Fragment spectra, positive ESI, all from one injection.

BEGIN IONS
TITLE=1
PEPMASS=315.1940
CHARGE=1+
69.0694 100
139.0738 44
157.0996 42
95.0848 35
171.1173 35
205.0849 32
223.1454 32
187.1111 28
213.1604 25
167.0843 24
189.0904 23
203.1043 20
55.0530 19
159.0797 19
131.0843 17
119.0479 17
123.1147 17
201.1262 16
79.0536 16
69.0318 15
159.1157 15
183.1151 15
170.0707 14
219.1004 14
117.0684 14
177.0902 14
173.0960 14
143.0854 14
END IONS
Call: The ion is C20H27O3+. Retention time: 6.6 min.

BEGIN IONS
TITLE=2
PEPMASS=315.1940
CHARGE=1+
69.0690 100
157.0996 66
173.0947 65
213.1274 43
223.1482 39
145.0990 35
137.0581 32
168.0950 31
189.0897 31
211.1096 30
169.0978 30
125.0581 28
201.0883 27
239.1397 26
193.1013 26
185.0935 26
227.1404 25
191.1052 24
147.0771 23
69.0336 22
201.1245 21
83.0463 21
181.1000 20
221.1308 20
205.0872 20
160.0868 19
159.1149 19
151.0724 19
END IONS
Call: The ion is C20H27O3+. Much of the strong signal is not assigned to this ion. Retention time: 6.7 min.

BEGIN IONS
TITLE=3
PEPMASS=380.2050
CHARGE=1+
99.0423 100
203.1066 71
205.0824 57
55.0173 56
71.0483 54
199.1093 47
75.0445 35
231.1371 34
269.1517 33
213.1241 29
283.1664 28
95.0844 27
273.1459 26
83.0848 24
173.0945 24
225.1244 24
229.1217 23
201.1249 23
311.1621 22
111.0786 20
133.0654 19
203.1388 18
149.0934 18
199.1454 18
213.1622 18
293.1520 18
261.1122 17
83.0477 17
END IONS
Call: Likely formula C20H26O6 ([M+NH4]+, ion C20H30NO6+). Retention time: 6.7 min.

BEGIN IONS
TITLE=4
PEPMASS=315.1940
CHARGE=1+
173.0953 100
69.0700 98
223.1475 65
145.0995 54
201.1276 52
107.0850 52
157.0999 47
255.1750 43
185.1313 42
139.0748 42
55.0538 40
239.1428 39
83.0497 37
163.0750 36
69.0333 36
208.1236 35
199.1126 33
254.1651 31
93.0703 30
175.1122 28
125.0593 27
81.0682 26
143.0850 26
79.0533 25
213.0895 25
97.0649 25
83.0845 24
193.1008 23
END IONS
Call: Likely formula C20H26O3 ([M+H]+, ion C20H27O3+). Retention time: 6.7 min.
Peaks:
- m/z 55.0538 C4H7+
- m/z 69.0333 C4H5O+
- m/z 69.0700 C5H9+
- m/z 83.0497 C5H7O+
- m/z 93.0703 C7H9+
- m/z 97.0649 C6H9O+
- m/z 107.0850 C8H11+
- m/z 125.0593 C7H9O2+
- m/z 139.0748 C8H11O2+
- m/z 143.0850 C11H11+
- m/z 163.0750 C10H11O2+
- m/z 173.0953 C12H13O+
- m/z 175.1122 C12H15O+
- m/z 199.1126 C14H15O+
- m/z 201.1276 C14H17O+
- m/z 223.1475 C17H19+ (C3H8O3 lost)
- m/z 239.1428 C17H19O+ (C3H8O2 lost)
- m/z 255.1750 C18H23O+ (C2H4O2 lost)
Candidates, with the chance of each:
- 4-Oxoretinoic acid, CC(C=CC1=C(C)C(=O)CCC1(C)C)=CC=CC(C)=CC(=O)O as [M+H]+ 45%
- CC1=CC2=C(CC(C)C2)C(=O)C2(C)C(=O)CC(C)(C)C2CC1=O as [M+H]+ 4%
- CC1=C(CCc2ccoc2)C2(C)CCCC(C)(C)C2=COC1=O as [M+H]+ 3%
- COC1=C(C)C(=O)C2C(C1=O)C(OC)C=C1C(C)(C)CCCC12C as [M+H-H2O]+ 3%
- not listed 45%

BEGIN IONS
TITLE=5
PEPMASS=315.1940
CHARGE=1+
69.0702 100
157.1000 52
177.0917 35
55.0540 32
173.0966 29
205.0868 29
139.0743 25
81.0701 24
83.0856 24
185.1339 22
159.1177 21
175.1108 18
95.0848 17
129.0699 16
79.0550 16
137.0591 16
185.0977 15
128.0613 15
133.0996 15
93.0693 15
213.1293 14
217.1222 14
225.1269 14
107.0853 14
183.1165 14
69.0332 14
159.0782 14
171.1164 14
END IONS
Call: Likely formula C20H26O3 ([M+H]+, ion C20H27O3+). Retention time: 6.7 min.
Peaks:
- m/z 55.0540 C4H7+
- m/z 69.0332 C4H5O+
- m/z 69.0702 C5H9+
- m/z 79.0550 C6H7+
- m/z 81.0701 C6H9+
- m/z 83.0856 C6H11+
- m/z 93.0693 C7H9+
- m/z 95.0848 C7H11+
- m/z 107.0853 C8H11+
- m/z 128.0613 C10H8+•
- m/z 129.0699 C10H9+
- m/z 137.0591 C8H9O2+
- m/z 159.1177 C12H15+
- m/z 171.1164 C13H15+
- m/z 173.0966 C12H13O+
- m/z 177.0917 C11H13O2+
- m/z 183.1165 C14H15+
- m/z 205.0868 C12H13O3+
- m/z 217.1222 C14H17O2+ (C6H10O lost)
- m/z 225.1269 C16H17O+ (C4H10O2 lost)

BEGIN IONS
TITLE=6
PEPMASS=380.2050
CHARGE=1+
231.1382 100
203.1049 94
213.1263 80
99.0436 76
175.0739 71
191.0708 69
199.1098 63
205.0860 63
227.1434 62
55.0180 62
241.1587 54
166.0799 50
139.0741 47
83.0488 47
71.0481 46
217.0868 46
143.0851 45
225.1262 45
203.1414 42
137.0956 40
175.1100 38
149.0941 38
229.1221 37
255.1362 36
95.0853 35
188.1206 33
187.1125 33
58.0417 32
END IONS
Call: Likely formula C20H26O6 ([M+NH4]+, ion C20H30NO6+). Retention time: 6.7 min.
Peaks:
- m/z 55.0180 C3H3O+
- m/z 83.0488 C5H7O+
- m/z 95.0853 C7H11+
- m/z 99.0436 C5H7O2+
- m/z 137.0956 C9H13O+
- m/z 143.0851 C11H11+
- m/z 187.1125 C13H15O+
- m/z 188.1206 C13H16O+•
- m/z 191.0708 C11H11O3+
- m/z 205.0860 C12H13O3+
- m/z 217.0868 C13H13O3+
- m/z 227.1434 C16H19O+
- m/z 229.1221 C15H17O2+
- m/z 231.1382 C15H19O2+
- m/z 241.1587 C17H21O+
Candidates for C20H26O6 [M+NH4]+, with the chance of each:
- Eupatoriopicrine, C=C1C(=O)OC2C=C(C)CCC=C(C)CC(OC(=O)C(=CCO)CO)C12 29%
- C=C1C(=O)OC2CC(C)=CCCC(C)=CC(OC(=O)C(=CCO)CO)C12 4%
- C=CC1(C)CC(OC(=O)C(=CCO)CO)C2C(=C)C(=O)OC2C1C(=C)C 4%
- not listed 63%

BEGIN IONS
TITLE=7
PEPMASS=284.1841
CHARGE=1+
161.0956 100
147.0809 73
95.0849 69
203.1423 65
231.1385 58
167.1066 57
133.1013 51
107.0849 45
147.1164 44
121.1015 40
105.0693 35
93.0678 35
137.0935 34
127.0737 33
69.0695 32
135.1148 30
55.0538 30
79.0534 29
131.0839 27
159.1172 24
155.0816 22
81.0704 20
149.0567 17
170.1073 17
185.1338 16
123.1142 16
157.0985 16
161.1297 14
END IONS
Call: The ion is C15H26NO4+. Retention time: 6.7 min.
Peaks:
- m/z 55.0538 C4H7+
- m/z 69.0695 C5H9+
- m/z 79.0534 C6H7+
- m/z 81.0704 C6H9+
- m/z 95.0849 C7H11+
- m/z 105.0693 C8H9+
- m/z 107.0849 C8H11+
- m/z 133.1013 C10H13+
- m/z 147.0809 C10H11O+
- m/z 147.1164 C11H15+
- m/z 159.1172 C12H15+
- m/z 167.1066 C10H15O2+
- m/z 203.1423 C14H19O+ (CH7NO3 lost)
- m/z 231.1385 C15H19O2+ (2 H2O + NH3 lost)

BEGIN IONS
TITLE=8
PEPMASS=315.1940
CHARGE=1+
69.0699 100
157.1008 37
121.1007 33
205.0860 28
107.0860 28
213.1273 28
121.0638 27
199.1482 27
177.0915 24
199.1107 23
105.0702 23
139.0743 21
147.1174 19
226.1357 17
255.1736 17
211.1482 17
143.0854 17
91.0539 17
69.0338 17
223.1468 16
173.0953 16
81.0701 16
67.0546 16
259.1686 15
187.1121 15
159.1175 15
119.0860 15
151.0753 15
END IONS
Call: Likely formula C20H26O3 ([M+H]+, ion C20H27O3+). Retention time: 6.7 min.
Peaks:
- m/z 67.0546 C5H7+
- m/z 69.0338 C4H5O+
- m/z 69.0699 C5H9+
- m/z 81.0701 C6H9+
- m/z 91.0539 C7H7+
- m/z 105.0702 C8H9+
- m/z 107.0860 C8H11+
- m/z 119.0860 C9H11+
- m/z 143.0854 C11H11+
- m/z 147.1174 C11H15+
- m/z 151.0753 C9H11O2+
- m/z 157.1008 C12H13+
- m/z 159.1175 C12H15+
- m/z 173.0953 C12H13O+
- m/z 177.0915 C11H13O2+
- m/z 187.1121 C13H15O+
- m/z 199.1482 C15H19+
- m/z 205.0860 C12H13O3+
- m/z 211.1482 C16H19+
- m/z 213.1273 C15H17O+
- m/z 226.1357 C16H18O+•
- m/z 255.1736 C18H23O+ (C2H4O2 lost)
- m/z 259.1686 C17H23O2+ (C3H4O lost)
Candidates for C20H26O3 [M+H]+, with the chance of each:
- 4-Oxoretinoic acid, CC(C=CC1=C(C)C(=O)CCC1(C)C)=CC=CC(C)=CC(=O)O 15%
- not listed 85%

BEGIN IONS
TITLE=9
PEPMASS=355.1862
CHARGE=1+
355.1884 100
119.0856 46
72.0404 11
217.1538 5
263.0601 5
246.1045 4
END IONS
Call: The ion is C20H28NaO4+. A better scan would help confirm this. Retention time: 6.7 min.
Peaks:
- m/z 119.0856 C9H11+
- m/z 355.1884 C20H28NaO4+ precursor

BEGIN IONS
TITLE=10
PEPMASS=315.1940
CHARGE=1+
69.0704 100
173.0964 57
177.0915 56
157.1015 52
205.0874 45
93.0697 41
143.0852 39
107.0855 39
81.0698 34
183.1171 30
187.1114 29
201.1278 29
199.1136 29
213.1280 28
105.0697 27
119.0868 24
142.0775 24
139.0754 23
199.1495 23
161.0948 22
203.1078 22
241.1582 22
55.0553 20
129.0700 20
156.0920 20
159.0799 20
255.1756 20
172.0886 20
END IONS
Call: Likely formula C20H26O3 ([M+H]+, ion C20H27O3+). Retention time: 6.8 min.
Peaks:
- m/z 69.0704 C5H9+
- m/z 81.0698 C6H9+
- m/z 93.0697 C7H9+
- m/z 105.0697 C8H9+
- m/z 107.0855 C8H11+
- m/z 129.0700 C10H9+
- m/z 139.0754 C8H11O2+
- m/z 142.0775 C11H10+•
- m/z 143.0852 C11H11+
- m/z 157.1015 C12H13+
- m/z 159.0799 C11H11O+
- m/z 172.0886 C12H12O+•
- m/z 173.0964 C12H13O+
- m/z 177.0915 C11H13O2+
- m/z 183.1171 C14H15+
- m/z 187.1114 C13H15O+
- m/z 201.1278 C14H17O+
- m/z 213.1280 C15H17O+
- m/z 241.1582 C17H21O+ (C3H6O2 lost)
- m/z 255.1756 C18H23O+ (C2H4O2 lost)

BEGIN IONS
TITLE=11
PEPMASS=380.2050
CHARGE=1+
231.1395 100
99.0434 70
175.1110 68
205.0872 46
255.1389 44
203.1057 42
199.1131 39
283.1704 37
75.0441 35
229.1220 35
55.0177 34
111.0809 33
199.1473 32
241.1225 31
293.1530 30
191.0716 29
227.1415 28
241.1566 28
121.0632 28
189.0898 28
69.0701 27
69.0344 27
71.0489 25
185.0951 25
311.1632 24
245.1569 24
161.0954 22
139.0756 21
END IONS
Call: The ion is C20H30NO6+. Retention time: 6.8 min.

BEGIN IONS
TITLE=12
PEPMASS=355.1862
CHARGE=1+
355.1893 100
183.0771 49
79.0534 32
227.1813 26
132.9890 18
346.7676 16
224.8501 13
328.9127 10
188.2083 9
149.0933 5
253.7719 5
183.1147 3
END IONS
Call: Ion formula probably C20H28NaO4+. Retention time: 6.8 min.

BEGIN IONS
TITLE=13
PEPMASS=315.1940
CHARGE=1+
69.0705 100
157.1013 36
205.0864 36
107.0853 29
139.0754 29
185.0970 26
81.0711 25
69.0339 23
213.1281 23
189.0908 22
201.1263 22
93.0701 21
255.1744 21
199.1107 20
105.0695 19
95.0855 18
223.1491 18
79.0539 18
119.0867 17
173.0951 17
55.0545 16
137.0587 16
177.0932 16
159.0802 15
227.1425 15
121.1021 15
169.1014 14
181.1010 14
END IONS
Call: Likely formula C20H26O3 ([M+H]+, ion C20H27O3+). Retention time: 6.8 min.
Peaks:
- m/z 55.0545 C4H7+
- m/z 69.0339 C4H5O+
- m/z 69.0705 C5H9+
- m/z 79.0539 C6H7+
- m/z 93.0701 C7H9+
- m/z 95.0855 C7H11+
- m/z 105.0695 C8H9+
- m/z 107.0853 C8H11+
- m/z 139.0754 C8H11O2+
- m/z 157.1013 C12H13+
- m/z 159.0802 C11H11O+
- m/z 169.1014 C13H13+
- m/z 181.1010 C14H13+
- m/z 185.0970 C13H13O+
- m/z 189.0908 C12H13O2+
- m/z 205.0864 C12H13O3+
- m/z 213.1281 C15H17O+
- m/z 223.1491 C17H19+ (C3H8O3 lost)
- m/z 227.1425 C16H19O+ (C4H8O2 lost)
- m/z 255.1744 C18H23O+ (C2H4O2 lost)

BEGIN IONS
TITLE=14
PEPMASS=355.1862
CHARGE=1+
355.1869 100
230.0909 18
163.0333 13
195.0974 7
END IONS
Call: Ion formula probably C20H28NaO4+. Retention time: 6.8 min.

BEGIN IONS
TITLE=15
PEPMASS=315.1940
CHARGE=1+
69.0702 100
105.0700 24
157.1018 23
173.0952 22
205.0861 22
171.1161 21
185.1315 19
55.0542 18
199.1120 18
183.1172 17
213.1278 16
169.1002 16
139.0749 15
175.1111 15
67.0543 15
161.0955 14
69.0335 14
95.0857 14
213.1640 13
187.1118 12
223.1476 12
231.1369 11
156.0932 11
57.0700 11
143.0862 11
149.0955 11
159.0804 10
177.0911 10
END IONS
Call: Likely formula C20H26O3 ([M+H]+, ion C20H27O3+). Retention time: 6.8 min.
Peaks:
- m/z 55.0542 C4H7+
- m/z 57.0700 C4H9+
- m/z 67.0543 C5H7+
- m/z 69.0335 C4H5O+
- m/z 69.0702 C5H9+
- m/z 95.0857 C7H11+
- m/z 105.0700 C8H9+
- m/z 139.0749 C8H11O2+
- m/z 143.0862 C11H11+
- m/z 149.0955 C10H13O+
- m/z 156.0932 C12H12+•
- m/z 157.1018 C12H13+
- m/z 159.0804 C11H11O+
- m/z 161.0955 C11H13O+
- m/z 171.1161 C13H15+
- m/z 173.0952 C12H13O+
- m/z 175.1111 C12H15O+
- m/z 177.0911 C11H13O2+
- m/z 183.1172 C14H15+
- m/z 187.1118 C13H15O+
- m/z 199.1120 C14H15O+
- m/z 205.0861 C12H13O3+
- m/z 213.1278 C15H17O+
- m/z 213.1640 C16H21+
- m/z 223.1476 C17H19+ (C3H8O3 lost)

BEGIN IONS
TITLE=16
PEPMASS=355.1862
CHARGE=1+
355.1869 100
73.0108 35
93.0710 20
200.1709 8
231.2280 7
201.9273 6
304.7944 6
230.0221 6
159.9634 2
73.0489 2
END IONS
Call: Ion formula probably C20H28NaO4+. A better scan would help confirm this. Retention time: 6.8 min.

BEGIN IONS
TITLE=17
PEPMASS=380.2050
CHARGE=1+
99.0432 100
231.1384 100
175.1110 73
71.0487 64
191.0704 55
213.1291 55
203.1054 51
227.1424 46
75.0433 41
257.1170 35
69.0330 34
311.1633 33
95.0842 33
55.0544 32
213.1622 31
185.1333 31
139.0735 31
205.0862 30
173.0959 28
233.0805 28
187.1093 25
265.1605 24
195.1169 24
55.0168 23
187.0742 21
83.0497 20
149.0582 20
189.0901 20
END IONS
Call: Likely formula C20H26O6 ([M+NH4]+, ion C20H30NO6+). Retention time: 6.8 min.
Peaks:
- m/z 55.0544 C4H7+
- m/z 69.0330 C4H5O+
- m/z 71.0487 C4H7O+
- m/z 75.0433 C3H7O2+
- m/z 83.0497 C5H7O+
- m/z 99.0432 C5H7O2+
- m/z 173.0959 C12H13O+
- m/z 175.1110 C12H15O+
- m/z 185.1333 C14H17+
- m/z 189.0901 C12H13O2+
- m/z 191.0704 C11H11O3+
- m/z 195.1169 C15H15+
- m/z 205.0862 C12H13O3+
- m/z 227.1424 C16H19O+
- m/z 231.1384 C15H19O2+
- m/z 233.0805 C13H13O4+
Candidates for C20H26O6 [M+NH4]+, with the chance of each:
- Eupatoriopicrine, C=C1C(=O)OC2C=C(C)CCC=C(C)CC(OC(=O)C(=CCO)CO)C12 19%
- COC1(C(C)C)OC2CC3(C)OC(=CC3=O)C(C)=CC3OC(=O)C1(C)C32 4%
- Pestaphilone I, CC(=CC(C)(O)C1=CC2=CC(=O)C(C)(O)C(O)C2=CO1)C1OCCC1C 4%
- not listed 73%

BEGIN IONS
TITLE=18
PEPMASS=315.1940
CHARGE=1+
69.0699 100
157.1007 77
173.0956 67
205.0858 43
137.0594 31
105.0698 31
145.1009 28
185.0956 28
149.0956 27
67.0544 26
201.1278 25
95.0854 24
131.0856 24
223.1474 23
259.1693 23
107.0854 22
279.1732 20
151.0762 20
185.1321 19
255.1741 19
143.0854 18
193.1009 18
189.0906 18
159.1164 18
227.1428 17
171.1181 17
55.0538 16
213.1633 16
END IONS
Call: Likely formula C20H26O3 ([M+H]+, ion C20H27O3+). Retention time: 6.8 min.
Peaks:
- m/z 55.0538 C4H7+
- m/z 67.0544 C5H7+
- m/z 69.0699 C5H9+
- m/z 95.0854 C7H11+
- m/z 105.0698 C8H9+
- m/z 107.0854 C8H11+
- m/z 131.0856 C10H11+
- m/z 137.0594 C8H9O2+
- m/z 143.0854 C11H11+
- m/z 145.1009 C11H13+
- m/z 149.0956 C10H13O+
- m/z 151.0762 C9H11O2+
- m/z 157.1007 C12H13+
- m/z 159.1164 C12H15+
- m/z 173.0956 C12H13O+
- m/z 185.0956 C13H13O+
- m/z 185.1321 C14H17+
- m/z 189.0906 C12H13O2+
- m/z 201.1278 C14H17O+
- m/z 205.0858 C12H13O3+
- m/z 213.1633 C16H21+
- m/z 223.1474 C17H19+ (C3H8O3 lost)
- m/z 227.1428 C16H19O+ (C4H8O2 lost)
- m/z 255.1741 C18H23O+ (C2H4O2 lost)
- m/z 259.1693 C17H23O2+ (C3H4O lost)

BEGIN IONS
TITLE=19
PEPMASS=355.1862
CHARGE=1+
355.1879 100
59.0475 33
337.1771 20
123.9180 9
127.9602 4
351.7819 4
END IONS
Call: Ion formula probably C20H28NaO4+. A better scan would help confirm this. Retention time: 6.8 min.

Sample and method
Organism or sample type: Sandwithia guyanensis
Instrument: 6520 Quadrupole Time-of-Flight LC/MS
Preparation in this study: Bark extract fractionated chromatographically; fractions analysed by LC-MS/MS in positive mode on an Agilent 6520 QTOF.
Run details: fraction: F5; material: bark
Project: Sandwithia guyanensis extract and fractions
